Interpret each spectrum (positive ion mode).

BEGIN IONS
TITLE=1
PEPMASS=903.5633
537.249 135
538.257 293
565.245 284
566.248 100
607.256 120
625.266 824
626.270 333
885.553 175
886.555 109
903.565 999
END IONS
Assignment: Ion formula probably C55H75N4O7+. The call may need more than this one scan. (p = 0.56). Eluted at 11.3 min.
Candidates for C55H74N4O7 [M+H]+, with the chance of each: C=Cc1c(C)c2cc3nc(c4c5nc(cc6[nH]c(cc1[nH]2)c(C)c6CC)C(C)=C5C(=O)OC4(O)C(=O)OC)C(CCC(=O)OCC=C(C)CCCC(C)CCCC(C)CCCC(C)C)C3C (0.10); none of these (0.90)
Fragment ions: 903.565 precursor; 885.553 C55H73N4O6+ (loss of H2O); 625.266 C35H37N4O7+; 607.256 C35H35N4O6+; 565.245 C33H33N4O5+; 537.249 C32H33N4O4+

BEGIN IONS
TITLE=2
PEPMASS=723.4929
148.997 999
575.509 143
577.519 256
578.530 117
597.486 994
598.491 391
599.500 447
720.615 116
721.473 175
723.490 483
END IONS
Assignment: [M+Na]+ of C39H73O8P; a weak lead is CCCCCC=CCC=CCCCCCCCC(=O)OCC(COP(=O)(O)OCC)OC(=O)CCCCCCCCCCCCCCC or something close to it. Class: Glycerophospholipids. (p = 0.52). Eluted at 11.5 min.
Candidates for C39H73O8P [M+Na]+, with the chance of each: 1-palmitoyl-2-linoleoyl-glycero-3-phosphoethanol, CCCCCC=CCC=CCCCCCCCC(=O)OC(COC(=O)CCCCCCCCCCCCCCC)COP(=O)(O)OCC (0.30); CCCCCC=CCC=CCCCCCCCC(=O)OCC(COP(=O)(O)OCC)OC(=O)CCCCCCCCCCCCCCC (0.20); CCCCCC=CCC=CCCCCCCCC(=O)OC(COC(=O)C(C)CCCCCCCCCCCCC)COP(=O)(O)OCC (0.04); none of these (0.46)
Fragment ions: 723.490 precursor; 599.500 C37H68NaO4+; 148.997 C2H7NaO4P+

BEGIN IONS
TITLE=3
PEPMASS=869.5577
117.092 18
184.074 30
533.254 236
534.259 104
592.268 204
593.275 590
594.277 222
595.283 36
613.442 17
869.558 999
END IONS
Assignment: Ion formula probably C47H82O12P+. This ion alone may not settle the call. Eluted at 10.8 min.

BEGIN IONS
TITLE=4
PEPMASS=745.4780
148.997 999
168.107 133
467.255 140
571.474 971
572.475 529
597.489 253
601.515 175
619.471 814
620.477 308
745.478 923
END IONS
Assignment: Ion formula probably C41H71NaO8P+. (p = 0.68). Eluted at 10.8 min.
Candidates for C41H71O8P [M+Na]+, with the chance of each: CCC=CCC=CCC=CCCCCCCCC(=O)OC(COC(=O)CCCCCCCC=CCC=CCCCCC)COP(=O)(O)OCC (0.30); none of these (0.70)
Fragment ions: 745.478 precursor; 597.489 C39H65O4+; 571.474 C37H63O4+; 148.997 C2H7NaO4P+

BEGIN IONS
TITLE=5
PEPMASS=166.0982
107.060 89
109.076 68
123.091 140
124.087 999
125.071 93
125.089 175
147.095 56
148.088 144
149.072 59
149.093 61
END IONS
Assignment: C8H12N3O+; most likely C8H11N3O as [M+H]+. No structure assigned. (p = 0.78). Eluted at 13.1 min.
Candidates for C8H11N3O [M+H]+, with the chance of each: N-(2,4-diaminophenyl)acetamide, CC(=O)Nc1ccc(N)cc1N (0.06); CC(=O)Nc1ccc(C)c(N)n1 (in silico) (0.05); CC(=O)Nc1nc(N)ccc1C (in silico) (0.04); CC(=O)Nc1cc(C)cc(N)n1 (in silico) (0.04); none of these (0.81)
Fragment ions: 148.088 C8H10N3+ (loss of H2O); 125.071 C6H9N2O+ (loss of C2H3N); 124.087 C6H10N3+ (loss of C2H2O); 123.091 C7H11N2+ (loss of HNCO); 109.076 C6H9N2+ (loss of C2H3NO); 107.060 C6H7N2+ (loss of C2H5NO)

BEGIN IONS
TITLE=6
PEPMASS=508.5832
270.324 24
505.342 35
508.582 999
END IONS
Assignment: Ion formula probably C35H74N+. A better scan would help confirm this. Eluted at 10.5 min.

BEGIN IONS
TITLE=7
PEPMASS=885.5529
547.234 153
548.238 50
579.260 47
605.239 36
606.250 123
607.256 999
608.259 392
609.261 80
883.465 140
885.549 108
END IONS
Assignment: C55H73N4O6+; most likely C55H72N4O6 as [M+H]+. No structure assigned. Class: Tetrapyrroles and derivatives. (p = 0.89). Eluted at 10.5 min.
Candidates for C55H72N4O6 [M+H]+, with the chance of each: C=CC1=C(C)C2=NC1=CC1=NC(=C(CC)C1=CO)C=c1[nH]c3c(c1C)C(=O)C(C(=O)OC)C=3C1=NC(=C2)C(C)C1CCC(=O)OCC=C(C)CCCC(C)CCCC(C)CCCC(C)C (0.30); C=CC1=C(C)C2=NC1=CC1=NC(=CC3=NC4=C(C5=NC(=C2)C(C)C5CCC(=O)OCC=C(C)CCCC(C)CCCC(C)CCCC(C)C)C(O)(C(=O)OC)C(=O)C4=C3C)C(CC)=C1C (0.07); C=CC1=C2C=C3N=C(C=c4[nH]c5c(c4C)C(=O)C(C(=O)OC)C=5C4=NC(=CC(=N2)C1=CO)C(C)C4CCC(=O)OCC=C(C)CCCC(C)CCCC(C)CCCC(C)C)C(CC)=C3C (0.04); none of these (0.59)
Fragment ions: 885.549 precursor; 607.256 C35H35N4O6+; 606.250 C35H34N4O6+•; 579.260 C34H35N4O5+; 547.234 C33H31N4O4+

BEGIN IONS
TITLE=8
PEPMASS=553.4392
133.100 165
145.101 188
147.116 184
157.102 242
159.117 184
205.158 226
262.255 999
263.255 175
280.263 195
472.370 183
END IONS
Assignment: By mass alone: 159.117 C12H15+, 157.102 C12H13+, 147.116 C11H15+, 145.101 C11H13+. Eluted at 10.7 min.

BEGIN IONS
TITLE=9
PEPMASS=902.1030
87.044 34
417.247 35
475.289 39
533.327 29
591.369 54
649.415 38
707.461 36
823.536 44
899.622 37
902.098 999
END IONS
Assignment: By mass alone: 87.044 C4H7O2+. Eluted at 11.2 min.

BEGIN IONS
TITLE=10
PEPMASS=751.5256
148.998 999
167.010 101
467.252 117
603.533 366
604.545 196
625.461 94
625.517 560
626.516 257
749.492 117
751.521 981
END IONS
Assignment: C41H77NaO8P+; most likely C41H77O8P as [M+Na]+. No structure assigned. Class: Glycerophospholipids. (p = 0.94). Eluted at 13.0 min.
Candidates for C41H77O8P [M+Na]+, with the chance of each: CCCCCCCCC=CCCCCCCCC(=O)OCC(COP(=O)(O)OCC)OC(=O)CCCCCCCC=CCCCCCCCC (0.30); CCCCCCCCC=CCCCCCCCC(=O)OCC(COP(=O)(OC)OC)OC(=O)CCCCCCCC=CCCCCCCCC (0.07); none of these (0.63)
Fragment ions: 751.521 precursor; 625.461 C36H66O6P+; 604.545 C39H72O4+•; 467.252 C23H41NaO6P+; 148.998 C2H7NaO4P+

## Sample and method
Source given for the study: food metagenome
MS platform: maXis
Preparation in this study: Global FoodOmics ethanol extraction; C18 reversed-phase UHPLC; Bruker maXis Impact QTOF, positive polarity data-dependent LC-MS/MS.
Run details: method: C18 RP-UHPLC, positive mode, Bruker maXis Impact; material: cucumber; extract: ethanol; setting: food; food type: Cucumber_raw
Study: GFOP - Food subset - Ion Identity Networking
Tags: GFOP, Food, FoodOmics, untargeted metabolomics
